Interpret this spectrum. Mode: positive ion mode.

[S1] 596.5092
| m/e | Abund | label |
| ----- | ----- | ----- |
| 80.948 | 21 |  |
| 85.101 | 18 | C6H13+ |
| 89.060 | 100 |  |
| 90.977 | 7 |  |
| 97.101 | 8 | C7H13+ |
| 133.086 | 56 |  |
| 177.112 | 15 |  |
| 216.923 | 18 |  |
| 327.202 | 9 | C14H31O8+ |
| 579.483 | 10 | C32H67O8+ (NH3 lost) |
Assignment: [M+NH4]+ of C32H66O8; a weak lead is CCCCCCCCCCCCCCCCCCOCCOCCOCCOCCOCCOCCOCCO or something close to it.
Chance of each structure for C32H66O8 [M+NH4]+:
  CCCCCCCCCCCCCCCCCCOCCOCCOCCOCCOCCOCCOCCO, p=29%
  none of these, p=71%

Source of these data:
Mass spectrometer: Q Exactive
Preparation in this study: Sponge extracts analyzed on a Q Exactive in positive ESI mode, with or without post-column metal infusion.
Method: positive mode, V/Ca/Mg infusion
Material: sponge extract
Title: 06102022 QE pos-mode
Tags: sponge, metal, halogen
Accession: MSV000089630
